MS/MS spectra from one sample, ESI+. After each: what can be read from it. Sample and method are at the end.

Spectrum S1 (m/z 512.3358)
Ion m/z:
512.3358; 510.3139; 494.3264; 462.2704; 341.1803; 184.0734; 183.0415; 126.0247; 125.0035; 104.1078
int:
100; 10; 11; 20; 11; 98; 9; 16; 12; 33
Best ion formula, uncertain: C24H51NO8P+. Estimated probability 0.84. tR 7.8 min.
Fragment ions: 104.1078 = C5H14NO+; 184.0734 = C5H15NO4P+; 494.3264 = C24H49NO7P+; 512.3358 = C24H51NO8P+ (precursor)

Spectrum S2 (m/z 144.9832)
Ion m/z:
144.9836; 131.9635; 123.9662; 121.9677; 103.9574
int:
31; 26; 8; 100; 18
Reads as inorganic or metal-containing ion. Estimated probability 0.80. tR 7.8 min.

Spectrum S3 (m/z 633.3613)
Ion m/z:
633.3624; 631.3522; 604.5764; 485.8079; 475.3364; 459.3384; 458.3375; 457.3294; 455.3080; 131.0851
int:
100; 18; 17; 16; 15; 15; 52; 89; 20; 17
Best ion formula, uncertain: C33H54NaO10+. tR 7.8 min.

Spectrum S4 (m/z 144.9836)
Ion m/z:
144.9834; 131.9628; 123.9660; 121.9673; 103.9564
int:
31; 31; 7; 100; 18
Best ion formula, uncertain: C5H2N2NaS+. This spectrum alone may not be enough to confirm it. Some main peaks are unassigned, so the spectrum may be mixed. tR 7.8 min.

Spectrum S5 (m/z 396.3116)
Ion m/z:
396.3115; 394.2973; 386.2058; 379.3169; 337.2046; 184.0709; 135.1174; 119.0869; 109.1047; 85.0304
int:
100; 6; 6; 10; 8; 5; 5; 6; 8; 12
By mass alone: 135.1174 C10H15+, 119.0869 C9H11+. tR 7.8 min.

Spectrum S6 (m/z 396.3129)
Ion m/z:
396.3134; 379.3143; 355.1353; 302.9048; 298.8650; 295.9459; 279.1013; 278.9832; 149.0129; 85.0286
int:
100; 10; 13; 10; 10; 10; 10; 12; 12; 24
By mass alone: 85.0286 C4H5O2+. tR 7.8 min.

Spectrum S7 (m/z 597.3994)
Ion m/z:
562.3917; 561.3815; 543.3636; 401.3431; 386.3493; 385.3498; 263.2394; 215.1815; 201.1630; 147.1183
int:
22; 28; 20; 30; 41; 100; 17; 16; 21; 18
Best ion formula, uncertain: C33H57O9+. Estimated probability 0.58. tR 7.9 min.
Fragment ions: 147.1183 = C11H15+; 215.1815 = C16H23+; 263.2394 = C18H31O+; 385.3498 = C27H45O+; 401.3431 = C27H45O2+; 561.3815 = C33H53O7+; 562.3917 = C33H54O7+•

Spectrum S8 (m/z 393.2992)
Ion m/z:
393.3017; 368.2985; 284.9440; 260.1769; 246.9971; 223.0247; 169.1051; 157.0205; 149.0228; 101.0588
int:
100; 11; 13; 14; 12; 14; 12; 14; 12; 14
Best ion formula, uncertain: C22H42NaO4+. Another ion of the same compound would help confirm this. tR 7.9 min.

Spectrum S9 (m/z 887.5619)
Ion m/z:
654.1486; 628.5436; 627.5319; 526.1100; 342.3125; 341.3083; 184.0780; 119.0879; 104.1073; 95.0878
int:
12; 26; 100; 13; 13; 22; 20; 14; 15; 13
Probably PI 38:4, C47H83O13P, as [M+H]+. Estimated probability 0.75. tR 7.9 min.
Fragment ions: 341.3083 = C21H41O3+; 628.5436 = C41H72O4+•

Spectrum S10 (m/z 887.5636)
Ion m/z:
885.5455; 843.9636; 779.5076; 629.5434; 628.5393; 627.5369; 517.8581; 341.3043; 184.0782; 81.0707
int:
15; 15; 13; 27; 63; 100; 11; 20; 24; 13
C47H84O13P+; most likely C47H83O13P as [M+H]+. No structure assigned. Estimated probability 0.81. tR 7.9 min.
Fragment ions: 81.0707 = C6H9+; 627.5369 = C41H71O4+; 779.5076 = C40H76O12P+

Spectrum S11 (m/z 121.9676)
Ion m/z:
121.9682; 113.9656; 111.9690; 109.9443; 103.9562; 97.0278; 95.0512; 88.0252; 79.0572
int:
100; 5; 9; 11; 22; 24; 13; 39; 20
Reads as inorganic or metal-containing ion. A better scan would help confirm this. Estimated probability 0.75. tR 7.9 min.

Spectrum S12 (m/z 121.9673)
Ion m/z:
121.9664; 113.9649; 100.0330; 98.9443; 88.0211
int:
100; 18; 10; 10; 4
Reads as inorganic or metal-containing ion. A better scan would help confirm this. Estimated probability 0.75. tR 7.9 min.

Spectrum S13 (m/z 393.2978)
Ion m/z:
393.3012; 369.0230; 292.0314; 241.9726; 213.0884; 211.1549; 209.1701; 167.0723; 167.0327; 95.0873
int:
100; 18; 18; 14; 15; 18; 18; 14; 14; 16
Best ion formula, uncertain: C22H42NaO4+. Another ion of the same compound would help confirm this. Some main peaks are unassigned, so the spectrum may be mixed. tR 7.9 min.

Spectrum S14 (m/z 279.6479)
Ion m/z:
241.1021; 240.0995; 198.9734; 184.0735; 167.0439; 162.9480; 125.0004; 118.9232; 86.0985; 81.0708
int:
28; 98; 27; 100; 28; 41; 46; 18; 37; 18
Unknown. tR 8.0 min.

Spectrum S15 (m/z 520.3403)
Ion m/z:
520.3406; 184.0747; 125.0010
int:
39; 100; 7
Probably LPC 18:2, C26H50NO7P, as [M+H]+. Estimated probability 0.84. tR 8.0 min.
Fragment ions: 125.0010 = C2H6O4P+; 184.0747 = C5H15NO4P+; 520.3406 = C26H51NO7P+ (precursor)

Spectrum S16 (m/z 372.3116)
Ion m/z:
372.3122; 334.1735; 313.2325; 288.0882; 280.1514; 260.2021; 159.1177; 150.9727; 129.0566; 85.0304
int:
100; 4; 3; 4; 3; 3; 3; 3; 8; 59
The ion is C21H42NO4+. tR 8.0 min.

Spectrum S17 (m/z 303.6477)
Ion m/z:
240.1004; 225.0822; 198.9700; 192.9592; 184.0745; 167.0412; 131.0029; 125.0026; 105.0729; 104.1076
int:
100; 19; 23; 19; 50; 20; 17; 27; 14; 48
No annotation. tR 8.0 min.

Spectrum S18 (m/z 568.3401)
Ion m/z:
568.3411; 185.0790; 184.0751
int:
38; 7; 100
Probably LPC 22:6, C30H50NO7P, as [M+H]+. Estimated probability 0.84. tR 8.1 min.
Fragment ions: 184.0751 = C5H15NO4P+; 568.3411 = C30H51NO7P+ (precursor)

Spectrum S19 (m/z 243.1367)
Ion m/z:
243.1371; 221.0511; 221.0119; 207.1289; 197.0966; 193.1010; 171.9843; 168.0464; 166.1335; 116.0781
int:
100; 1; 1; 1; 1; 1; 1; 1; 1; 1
Best ion formula, uncertain: C14H20NaO2+. Another ion of the same compound would help confirm this. tR 8.1 min.

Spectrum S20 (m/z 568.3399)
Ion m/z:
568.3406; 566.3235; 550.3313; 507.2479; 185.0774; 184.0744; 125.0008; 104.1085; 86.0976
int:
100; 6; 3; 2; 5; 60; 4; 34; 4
Probably LPC 22:6, C30H50NO7P, as [M+H]+. Estimated probability 0.86. tR 8.2 min.
Fragment ions: 86.0976 = C5H12N+; 104.1085 = C5H14NO+; 125.0008 = C2H6O4P+; 184.0744 = C5H15NO4P+; 550.3313 = C30H49NO6P+; 568.3406 = C30H51NO7P+ (precursor)

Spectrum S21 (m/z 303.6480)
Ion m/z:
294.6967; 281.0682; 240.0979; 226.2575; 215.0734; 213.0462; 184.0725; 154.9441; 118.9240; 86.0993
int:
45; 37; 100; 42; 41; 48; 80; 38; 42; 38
Unknown. tR 8.2 min.

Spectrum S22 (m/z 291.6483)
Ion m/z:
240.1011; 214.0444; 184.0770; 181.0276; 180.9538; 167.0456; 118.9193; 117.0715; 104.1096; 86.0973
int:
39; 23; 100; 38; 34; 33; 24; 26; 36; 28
By mass alone: 86.0973 C5H12N+. tR 8.2 min.

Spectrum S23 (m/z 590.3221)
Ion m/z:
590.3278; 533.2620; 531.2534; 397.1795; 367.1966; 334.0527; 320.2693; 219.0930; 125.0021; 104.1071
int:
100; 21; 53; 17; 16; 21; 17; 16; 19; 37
Best ion formula, uncertain: C30H50NNaO7P+. A better scan would help confirm this. tR 8.2 min.

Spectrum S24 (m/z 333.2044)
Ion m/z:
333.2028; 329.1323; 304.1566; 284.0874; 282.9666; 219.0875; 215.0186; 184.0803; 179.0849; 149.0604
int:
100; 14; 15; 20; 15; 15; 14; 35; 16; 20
Unknown. tR 8.2 min.

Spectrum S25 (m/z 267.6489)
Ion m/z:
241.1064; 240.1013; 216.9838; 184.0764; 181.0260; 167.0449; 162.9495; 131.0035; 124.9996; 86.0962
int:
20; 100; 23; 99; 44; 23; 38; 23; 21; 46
No confident match or formula. tR 8.2 min.

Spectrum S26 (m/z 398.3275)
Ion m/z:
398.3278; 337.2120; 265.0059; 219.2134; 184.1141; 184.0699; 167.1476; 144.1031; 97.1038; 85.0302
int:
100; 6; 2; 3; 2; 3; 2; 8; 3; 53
The ion is C23H44NO4+. tR 8.3 min.

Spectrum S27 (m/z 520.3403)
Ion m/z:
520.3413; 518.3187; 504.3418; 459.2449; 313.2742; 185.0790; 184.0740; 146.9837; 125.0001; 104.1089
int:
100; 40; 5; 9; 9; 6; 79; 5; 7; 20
A weak lead: LPC 18:2, C26H50NO7P, [M+H]+. A better scan would help confirm this. Estimated probability 0.54. tR 8.3 min.
Fragment ions: 125.0001 = C2H6O4P+; 184.0740 = C5H15NO4P+; 313.2742 = C19H37O3+; 520.3413 = C26H51NO7P+ (precursor)

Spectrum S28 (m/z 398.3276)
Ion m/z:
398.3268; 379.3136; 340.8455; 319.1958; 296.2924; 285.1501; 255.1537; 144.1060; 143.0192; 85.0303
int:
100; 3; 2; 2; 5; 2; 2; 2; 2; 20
The ion is C23H44NO4+. A better scan would help confirm this. tR 8.3 min.

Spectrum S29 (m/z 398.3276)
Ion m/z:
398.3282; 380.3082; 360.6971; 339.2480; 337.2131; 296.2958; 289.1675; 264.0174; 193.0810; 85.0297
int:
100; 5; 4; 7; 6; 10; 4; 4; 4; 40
Best ion formula, uncertain: C23H44NO4+. Likely class: Fatty Acyls. Estimated probability 0.83. tR 8.3 min.
Fragment ions: 85.0297 = C4H5O2+; 296.2958 = C19H38NO+; 398.3282 = C23H44NO4+ (precursor)

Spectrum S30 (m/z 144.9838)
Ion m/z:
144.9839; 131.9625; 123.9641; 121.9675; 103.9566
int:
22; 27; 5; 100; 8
Best ion formula, uncertain: C5H2N2NaS+. This spectrum alone may not be enough to confirm it. Some main peaks are unassigned, so the spectrum may be mixed. tR 8.3 min.

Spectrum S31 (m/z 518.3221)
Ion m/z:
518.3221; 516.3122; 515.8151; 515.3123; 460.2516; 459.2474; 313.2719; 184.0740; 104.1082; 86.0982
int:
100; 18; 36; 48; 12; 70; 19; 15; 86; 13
Probably LPC 16:0, C24H50NO7P, as [M+Na]+. tR 8.3 min.

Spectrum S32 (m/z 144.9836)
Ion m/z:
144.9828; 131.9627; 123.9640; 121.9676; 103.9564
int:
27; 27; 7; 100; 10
Best ion formula, uncertain: C5H2N2NaS+. This spectrum alone may not be enough to confirm it. Some main peaks are unassigned, so the spectrum may be mixed. tR 8.4 min.

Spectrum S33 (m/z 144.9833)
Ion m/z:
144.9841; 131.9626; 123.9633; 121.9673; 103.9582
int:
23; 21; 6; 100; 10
Best ion formula, uncertain: C5H2N2NaS+. This spectrum alone may not be enough to confirm it. Some main peaks are unassigned, so the spectrum may be mixed. tR 8.4 min.

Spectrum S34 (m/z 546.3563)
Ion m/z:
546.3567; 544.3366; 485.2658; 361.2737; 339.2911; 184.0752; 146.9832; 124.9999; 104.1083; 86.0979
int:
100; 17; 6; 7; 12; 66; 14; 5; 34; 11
Probably LPC 20:3, C28H52NO7P, as [M+H]+. Estimated probability 0.78. tR 8.4 min.
Fragment ions: 86.0979 = C5H12N+; 104.1083 = C5H14NO+; 124.9999 = C2H6O4P+; 184.0752 = C5H15NO4P+; 339.2911 = C21H39O3+; 361.2737 = C23H37O3+; 546.3567 = C28H53NO7P+ (precursor)

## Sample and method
Source: Mus musculus
Instrument: maXis 4G
Study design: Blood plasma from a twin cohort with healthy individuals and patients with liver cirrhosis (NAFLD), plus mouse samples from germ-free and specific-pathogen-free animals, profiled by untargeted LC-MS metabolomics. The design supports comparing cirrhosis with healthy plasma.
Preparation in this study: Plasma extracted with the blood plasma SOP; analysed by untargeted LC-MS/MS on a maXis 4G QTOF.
Run details: group: germ-free mouse
Dataset: Nobel twin study blood plasma
Tags: blood, serum, twins, NAFLD, Cirrhosis
MassIVE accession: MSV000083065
